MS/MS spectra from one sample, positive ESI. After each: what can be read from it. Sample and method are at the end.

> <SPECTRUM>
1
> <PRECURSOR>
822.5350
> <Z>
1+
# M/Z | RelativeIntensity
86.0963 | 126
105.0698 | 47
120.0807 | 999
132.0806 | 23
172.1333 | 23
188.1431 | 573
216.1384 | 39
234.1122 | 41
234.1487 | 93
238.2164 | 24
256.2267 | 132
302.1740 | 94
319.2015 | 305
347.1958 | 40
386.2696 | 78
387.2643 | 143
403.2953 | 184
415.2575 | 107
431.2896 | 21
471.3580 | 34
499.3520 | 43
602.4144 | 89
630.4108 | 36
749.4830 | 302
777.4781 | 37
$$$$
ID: By mass alone: 120.0807 C8H10N+, 86.0963 C5H12N+. No formula scored well. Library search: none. RT = 469 s

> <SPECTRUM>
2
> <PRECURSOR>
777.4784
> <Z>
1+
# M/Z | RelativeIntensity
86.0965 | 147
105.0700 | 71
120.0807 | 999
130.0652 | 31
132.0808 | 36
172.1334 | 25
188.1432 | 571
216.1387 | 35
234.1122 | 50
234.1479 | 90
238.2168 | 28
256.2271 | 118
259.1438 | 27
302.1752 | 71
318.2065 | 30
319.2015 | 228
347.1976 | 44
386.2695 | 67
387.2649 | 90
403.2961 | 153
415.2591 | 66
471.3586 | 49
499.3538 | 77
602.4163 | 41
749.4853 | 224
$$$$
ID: C44H65N4O8+; most likely C44H64N4O8 as [M+H]+. No structure assigned. RT = 472 s.
Peak assignments: 86.0965: C5H12N+ | 105.0700: C8H9+ | 120.0807: C8H10N+ | 188.1432: C13H18N+ | 234.1122: C13H16NO3+ | 234.1479: C14H20NO2+ | 256.2271: C15H30NO2+ | 302.1752: C18H24NO3+ | 319.2015: C18H27N2O3+ | 347.1976: C19H27N2O4+ | 386.2695: C24H36NO3+ | 387.2649: C23H35N2O3+ | 403.2961: C24H39N2O3+ | 415.2591: C24H35N2O4+ | 471.3586: C29H47N2O3+ | 499.3538: C30H47N2O4+ | 602.4163: C34H56N3O6+ (loss of C10H9NO2) | 749.4853: C43H65N4O7+ (loss of CO)

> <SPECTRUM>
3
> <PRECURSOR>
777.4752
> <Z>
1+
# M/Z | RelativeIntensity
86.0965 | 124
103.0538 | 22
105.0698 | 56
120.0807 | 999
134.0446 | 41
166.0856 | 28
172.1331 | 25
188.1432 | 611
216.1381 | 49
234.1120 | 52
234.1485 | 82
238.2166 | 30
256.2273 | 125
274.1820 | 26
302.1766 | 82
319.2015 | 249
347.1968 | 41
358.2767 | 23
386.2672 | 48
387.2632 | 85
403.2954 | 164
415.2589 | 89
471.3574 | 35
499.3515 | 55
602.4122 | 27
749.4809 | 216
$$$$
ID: C44H65N4O8+; most likely C44H64N4O8 as [M+H]+. No structure assigned. RT = 474 s.
Peak assignments: 86.0965: C5H12N+ | 105.0698: C8H9+ | 120.0807: C8H10N+ | 134.0446: C4H8NO4+ | 188.1432: C13H18N+ | 216.1381: C14H18NO+ | 234.1120: C13H16NO3+ | 234.1485: C14H20NO2+ | 256.2273: C15H30NO2+ | 319.2015: C18H27N2O3+ | 347.1968: C19H27N2O4+ | 387.2632: C23H35N2O3+ | 403.2954: C24H39N2O3+ | 415.2589: C24H35N2O4+ | 499.3515: C30H47N2O4+

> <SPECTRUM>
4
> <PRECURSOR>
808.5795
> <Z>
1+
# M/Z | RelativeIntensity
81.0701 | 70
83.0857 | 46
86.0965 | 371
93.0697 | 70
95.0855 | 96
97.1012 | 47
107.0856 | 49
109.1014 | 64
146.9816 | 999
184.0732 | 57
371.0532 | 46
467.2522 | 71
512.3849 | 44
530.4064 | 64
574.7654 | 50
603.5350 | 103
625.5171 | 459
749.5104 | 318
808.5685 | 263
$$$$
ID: C44H84NNaO8P+; most likely C44H84NO8P as [M+Na]+. No structure assigned. RT = 475 s.
Peak assignments: 81.0701: C6H9+ | 83.0857: C6H11+ | 86.0965: C5H12N+ | 93.0697: C7H9+ | 95.0855: C7H11+ | 97.1012: C7H13+ | 107.0856: C8H11+ | 109.1014: C8H13+ | 146.9816: C2H5NaO4P+ | 467.2522: C23H41NaO6P+ | 603.5350: C39H71O4+ | 749.5104: C41H75NaO8P+ (loss of C3H9N)

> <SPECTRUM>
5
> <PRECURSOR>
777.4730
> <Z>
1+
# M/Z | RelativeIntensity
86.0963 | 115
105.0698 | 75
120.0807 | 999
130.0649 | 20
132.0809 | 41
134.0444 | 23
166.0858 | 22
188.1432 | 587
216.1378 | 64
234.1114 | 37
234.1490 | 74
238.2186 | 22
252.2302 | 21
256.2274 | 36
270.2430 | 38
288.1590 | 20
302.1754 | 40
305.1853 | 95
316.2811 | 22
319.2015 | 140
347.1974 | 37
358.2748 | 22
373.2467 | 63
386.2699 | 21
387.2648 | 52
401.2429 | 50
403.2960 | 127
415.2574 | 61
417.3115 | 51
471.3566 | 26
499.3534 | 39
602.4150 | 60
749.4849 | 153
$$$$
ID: By mass alone: 120.0807 C8H10N+, 105.0698 C8H9+, 86.0963 C5H12N+. No formula scored well. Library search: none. RT = 476 s

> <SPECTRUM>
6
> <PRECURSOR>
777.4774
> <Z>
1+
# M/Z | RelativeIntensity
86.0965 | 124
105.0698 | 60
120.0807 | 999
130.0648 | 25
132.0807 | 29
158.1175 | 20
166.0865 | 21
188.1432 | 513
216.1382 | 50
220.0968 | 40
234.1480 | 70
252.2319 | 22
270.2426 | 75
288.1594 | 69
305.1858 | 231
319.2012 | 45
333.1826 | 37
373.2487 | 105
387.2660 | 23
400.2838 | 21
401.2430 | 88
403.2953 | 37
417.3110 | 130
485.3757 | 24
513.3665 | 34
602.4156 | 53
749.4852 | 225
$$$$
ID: C44H65N4O8+; most likely C44H64N4O8 as [M+H]+. No structure assigned. A better scan would help confirm this. RT = 478 s.
Peak assignments: 86.0965: C5H12N+ | 105.0698: C8H9+ | 120.0807: C8H10N+ | 188.1432: C13H18N+ | 216.1382: C14H18NO+ | 234.1480: C14H20NO2+ | 270.2426: C16H32NO2+ | 288.1594: C17H22NO3+ | 305.1858: C17H25N2O3+ | 319.2012: C18H27N2O3+ | 373.2487: C22H33N2O3+ | 401.2430: C23H33N2O4+ | 417.3110: C25H41N2O3+ | 602.4156: C34H56N3O6+ (loss of C10H9NO2) | 749.4852: C43H65N4O7+ (loss of CO)

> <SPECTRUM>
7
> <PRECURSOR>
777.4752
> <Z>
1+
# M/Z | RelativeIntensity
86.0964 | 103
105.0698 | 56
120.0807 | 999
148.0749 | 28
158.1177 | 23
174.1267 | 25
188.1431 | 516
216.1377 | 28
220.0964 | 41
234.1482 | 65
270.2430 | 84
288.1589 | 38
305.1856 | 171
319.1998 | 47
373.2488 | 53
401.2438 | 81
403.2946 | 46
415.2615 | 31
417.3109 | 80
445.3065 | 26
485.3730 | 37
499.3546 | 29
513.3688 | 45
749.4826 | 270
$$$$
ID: By mass alone: 120.0807 C8H10N+, 105.0698 C8H9+, 86.0964 C5H12N+. No formula scored well. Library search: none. RT = 479 s

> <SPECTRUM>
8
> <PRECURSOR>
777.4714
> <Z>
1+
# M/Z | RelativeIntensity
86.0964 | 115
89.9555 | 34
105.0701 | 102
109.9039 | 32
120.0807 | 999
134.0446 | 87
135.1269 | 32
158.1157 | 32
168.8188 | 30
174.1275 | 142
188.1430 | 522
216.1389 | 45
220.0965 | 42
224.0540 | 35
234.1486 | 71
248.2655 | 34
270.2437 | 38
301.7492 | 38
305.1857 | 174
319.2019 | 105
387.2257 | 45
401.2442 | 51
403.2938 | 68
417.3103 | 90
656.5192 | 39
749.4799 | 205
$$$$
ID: By mass alone: 174.1275 C12H16N+, 120.0807 C8H10N+, 105.0701 C8H9+, 86.0964 C5H12N+. No formula scored well. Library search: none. RT = 480 s

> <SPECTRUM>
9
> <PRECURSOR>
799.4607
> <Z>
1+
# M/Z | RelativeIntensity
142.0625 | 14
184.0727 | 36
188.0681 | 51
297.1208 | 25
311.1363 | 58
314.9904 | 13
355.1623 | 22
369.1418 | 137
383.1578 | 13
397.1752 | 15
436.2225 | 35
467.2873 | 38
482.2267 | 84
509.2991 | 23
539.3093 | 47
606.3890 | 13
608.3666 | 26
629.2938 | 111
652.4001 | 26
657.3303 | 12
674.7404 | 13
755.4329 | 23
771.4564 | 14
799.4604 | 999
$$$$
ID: Best ion formula, uncertain: C44H64N4NaO8+. Another ion of the same compound would help confirm this. RT = 481 s.
Peak assignments: 142.0625: C8H9NNa+ | 184.0727: C10H11NNaO+ | 188.0681: C9H11NNaO2+ | 297.1208: C15H18N2NaO3+ | 311.1363: C16H20N2NaO3+ | 369.1418: C18H22N2NaO5+ | 383.1578: C19H24N2NaO5+ | 397.1752: C22H25N2O5+ | 436.2225: C25H30N3O4+ | 608.3666: C33H51N3NaO6+ (loss of C11H13NO2) | 629.2938: C33H42N4NaO7+ (loss of C11H22O) | 652.4001: C42H54NO5+ (loss of C2H10N3NaO3) | 755.4329: C42H60N4NaO7+ (loss of C2H4O) | 799.4604: precursor

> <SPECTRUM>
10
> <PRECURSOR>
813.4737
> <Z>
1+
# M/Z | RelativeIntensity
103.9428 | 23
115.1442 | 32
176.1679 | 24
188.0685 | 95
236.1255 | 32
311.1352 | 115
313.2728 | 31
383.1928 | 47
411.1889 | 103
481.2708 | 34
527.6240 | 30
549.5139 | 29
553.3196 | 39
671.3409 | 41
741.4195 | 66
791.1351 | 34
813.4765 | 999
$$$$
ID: Best ion formula, uncertain: C45H66N4NaO8+. Another ion of the same compound would help confirm this. RT = 482 s.
Peak assignments: 188.0685: C9H11NNaO2+ | 236.1255: C11H19NNaO3+ | 311.1352: C13H19N4O5+ | 313.2728: C19H37O3+ | 411.1889: C21H28N2NaO5+ | 553.3196: C25H46N4NaO8+ | 671.3409: C36H48N4NaO7+ (loss of C9H18O) | 813.4765: precursor

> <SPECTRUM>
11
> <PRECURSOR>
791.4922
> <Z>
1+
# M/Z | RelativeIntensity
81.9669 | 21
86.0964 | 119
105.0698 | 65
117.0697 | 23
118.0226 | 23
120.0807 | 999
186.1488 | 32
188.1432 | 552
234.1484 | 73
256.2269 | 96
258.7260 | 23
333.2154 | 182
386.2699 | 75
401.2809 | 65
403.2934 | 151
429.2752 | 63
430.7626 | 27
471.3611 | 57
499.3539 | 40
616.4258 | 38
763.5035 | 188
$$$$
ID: C45H67N4O8+; most likely C45H66N4O8 as [M+H]+. No structure assigned. RT = 482 s.
Peak assignments: 86.0964: C5H12N+ | 105.0698: C8H9+ | 120.0807: C8H10N+ | 188.1432: C13H18N+ | 234.1484: C14H20NO2+ | 256.2269: C15H30NO2+ | 386.2699: C24H36NO3+ | 401.2809: C24H37N2O3+ | 429.2752: C25H37N2O4+ | 471.3611: C34H47O+ | 499.3539: C30H47N2O4+

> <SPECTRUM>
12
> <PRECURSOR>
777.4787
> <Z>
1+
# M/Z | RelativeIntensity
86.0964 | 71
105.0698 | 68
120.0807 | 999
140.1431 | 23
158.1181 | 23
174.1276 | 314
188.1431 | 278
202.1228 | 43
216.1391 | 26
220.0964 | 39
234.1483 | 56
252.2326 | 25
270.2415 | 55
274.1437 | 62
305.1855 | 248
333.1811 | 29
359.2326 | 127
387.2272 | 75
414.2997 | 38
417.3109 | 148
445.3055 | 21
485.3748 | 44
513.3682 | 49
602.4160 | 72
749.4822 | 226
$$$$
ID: Best ion formula, uncertain: C44H65N4O8+. RT = 483 s.
Peak assignments: 86.0964: C5H12N+ | 105.0698: C8H9+ | 120.0807: C8H10N+ | 174.1276: C12H16N+ | 188.1431: C13H18N+ | 202.1228: C13H16NO+ | 234.1483: C14H20NO2+ | 274.1437: C16H20NO3+ | 305.1855: C17H25N2O3+ | 359.2326: C21H31N2O3+ | 387.2272: C22H31N2O4+ | 417.3109: C25H41N2O3+ | 485.3748: C30H49N2O3+ | 513.3682: C31H49N2O4+ | 602.4160: C34H56N3O6+ (loss of C10H9NO2) | 749.4822: C43H65N4O7+ (loss of CO)

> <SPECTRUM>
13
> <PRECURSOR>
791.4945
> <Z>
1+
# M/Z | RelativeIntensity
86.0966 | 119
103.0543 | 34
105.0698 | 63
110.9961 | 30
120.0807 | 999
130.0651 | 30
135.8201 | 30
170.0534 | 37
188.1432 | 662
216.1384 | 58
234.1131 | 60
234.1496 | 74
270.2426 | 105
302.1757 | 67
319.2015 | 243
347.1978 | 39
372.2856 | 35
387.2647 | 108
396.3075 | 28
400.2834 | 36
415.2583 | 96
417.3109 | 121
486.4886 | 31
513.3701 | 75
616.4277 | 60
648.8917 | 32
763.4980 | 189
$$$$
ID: Best ion formula, uncertain: C45H67N4O8+. RT = 490 s.
Peak assignments: 86.0966: C5H12N+ | 105.0698: C8H9+ | 120.0807: C8H10N+ | 188.1432: C13H18N+ | 216.1384: C14H18NO+ | 234.1131: C13H16NO3+ | 234.1496: C14H20NO2+ | 270.2426: C16H32NO2+ | 302.1757: C18H24NO3+ | 319.2015: C18H27N2O3+ | 387.2647: C23H35N2O3+ | 415.2583: C24H35N2O4+ | 417.3109: C25H41N2O3+ | 513.3701: C31H49N2O4+ | 763.4980: C44H67N4O7+ (loss of CO)

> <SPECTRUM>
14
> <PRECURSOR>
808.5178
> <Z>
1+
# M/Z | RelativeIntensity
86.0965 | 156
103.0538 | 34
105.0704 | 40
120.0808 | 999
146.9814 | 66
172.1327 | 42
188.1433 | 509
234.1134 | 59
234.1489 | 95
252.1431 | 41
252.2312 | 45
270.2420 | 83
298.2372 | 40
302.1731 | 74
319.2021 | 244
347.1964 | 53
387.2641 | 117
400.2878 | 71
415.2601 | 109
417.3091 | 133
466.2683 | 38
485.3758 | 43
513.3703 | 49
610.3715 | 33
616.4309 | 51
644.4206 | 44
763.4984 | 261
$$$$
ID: Best ion formula, uncertain: C45H70N5O8+. A better scan would help confirm this. RT = 493 s.
Peak assignments: 86.0965: C5H12N+ | 120.0808: C8H10N+ | 172.1327: C9H18NO2+ | 188.1433: C13H18N+ | 234.1489: C14H20NO2+ | 252.1431: C10H22NO6+ | 252.2312: C16H30NO+ | 270.2420: C16H32NO2+ | 298.2372: C17H32NO3+ | 319.2021: C18H27N2O3+ | 347.1964: C19H27N2O4+ | 387.2641: C23H35N2O3+ | 415.2601: C24H35N2O4+ | 616.4309: C35H58N3O6+ (loss of C10H12N2O2) | 644.4206: C43H54N3O2+ (loss of C2H16N2O6) | 763.4984: C44H67N4O7+ (loss of CH3NO)

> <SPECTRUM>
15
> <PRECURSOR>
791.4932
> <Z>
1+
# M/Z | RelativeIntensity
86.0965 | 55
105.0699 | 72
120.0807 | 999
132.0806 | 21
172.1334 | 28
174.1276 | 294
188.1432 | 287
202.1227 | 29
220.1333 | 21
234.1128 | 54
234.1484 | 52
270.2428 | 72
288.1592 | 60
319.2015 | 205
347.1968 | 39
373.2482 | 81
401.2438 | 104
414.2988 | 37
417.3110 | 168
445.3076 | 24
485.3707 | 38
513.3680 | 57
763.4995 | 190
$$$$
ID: Losses from the precursor: CO to 763.4995. By mass alone: 174.1276 C12H16N+, 120.0807 C8H10N+, 105.0699 C8H9+, 86.0965 C5H12N+. No formula scored well. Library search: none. RT = 495 s

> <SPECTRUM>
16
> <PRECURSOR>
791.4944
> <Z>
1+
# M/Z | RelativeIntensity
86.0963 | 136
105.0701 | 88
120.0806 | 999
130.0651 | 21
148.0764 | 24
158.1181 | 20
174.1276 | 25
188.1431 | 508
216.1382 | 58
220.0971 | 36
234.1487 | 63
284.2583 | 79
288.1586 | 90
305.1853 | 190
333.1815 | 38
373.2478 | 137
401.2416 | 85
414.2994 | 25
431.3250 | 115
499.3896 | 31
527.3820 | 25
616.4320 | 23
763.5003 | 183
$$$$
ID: Best ion formula, uncertain: C45H67N4O8+. RT = 500 s.
Peak assignments: 86.0963: C5H12N+ | 105.0701: C8H9+ | 120.0806: C8H10N+ | 188.1431: C13H18N+ | 216.1382: C14H18NO+ | 234.1487: C14H20NO2+ | 284.2583: C17H34NO2+ | 288.1586: C17H22NO3+ | 305.1853: C17H25N2O3+ | 373.2478: C22H33N2O3+ | 431.3250: C26H43N2O3+ | 763.5003: C44H67N4O7+ (loss of CO)

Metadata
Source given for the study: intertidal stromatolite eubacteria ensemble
Instrument: Q Exactive
Preparation in this study: Dried or wet substrate cores extracted with 100% methanol; reverse-phase C18 LC-MS/MS on Q Exactive, positive ESI.
Study design: Stromatolite substrate cores from an intertidal barrage pool were sampled in triplicate at flagged sites over two days, with a few samples from a second site. The study profiles metabolites by depth in the core and by pool region, paired with water DOM samples.
This injection: method: C18 reverse phase, positive ESI, Q Exactive; extract: methanol (100%); core depth: top; setting: Middle of pool; material: stromatolite substrate core; time: day 2
Dataset: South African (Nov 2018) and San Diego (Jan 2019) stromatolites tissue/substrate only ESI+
